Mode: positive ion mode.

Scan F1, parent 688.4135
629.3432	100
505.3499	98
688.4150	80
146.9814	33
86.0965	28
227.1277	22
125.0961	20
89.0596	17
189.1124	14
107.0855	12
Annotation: Tentatively the lipid PC 25:1;O2 (C33H64NO10P, [M+Na]+). This scan alone may not settle the call. Confidence 0.70. Eluted at 6.3 min.
Fragment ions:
688.4150 = C33H64NNaO10P+ (precursor)
629.3432 = C30H55NaO10P+ (C3H9N lost)
505.3499 = C28H50NaO6+
227.1277 = C12H19O4+
189.1124 = C9H17O4+
146.9814 = C2H5NaO4P+
125.0961 = C8H13O+
107.0855 = C8H11+
89.0596 = C4H9O2+
86.0965 = C5H12N+

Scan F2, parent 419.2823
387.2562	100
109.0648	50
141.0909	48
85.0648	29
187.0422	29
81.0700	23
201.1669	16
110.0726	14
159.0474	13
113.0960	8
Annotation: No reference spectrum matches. Ranked ion formulas (unconfirmed): C22H43O5S+ (score 0.42, explains 100%). Losses from the precursor: CH4O to 387.2562. By mass alone: 141.0909 C8H13O2+, 113.0960 C7H13O+, 109.0648 C7H9O+, 85.0648 C5H9O+, 81.0700 C6H9+. Eluted at 6.9 min.

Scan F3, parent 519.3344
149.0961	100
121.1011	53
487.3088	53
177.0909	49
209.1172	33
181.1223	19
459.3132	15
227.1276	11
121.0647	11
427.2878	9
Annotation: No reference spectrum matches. Ranked ion formulas (unconfirmed): C27H51O7S+ (score 0.29, explains 97%). Losses from the precursor: CH4O to 487.3088, C2H4O2 to 459.3132. By mass alone: 149.0961 C10H13O+, 121.1011 C9H13+, 121.0647 C8H9O+. Eluted at 7.1 min.

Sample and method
Organism listed for the study: Homo sapiens
Mass spectrometer: Q Exactive
Material: surface swab
Extract: ethanol
Setting: house
Study: Homechem LCMS data
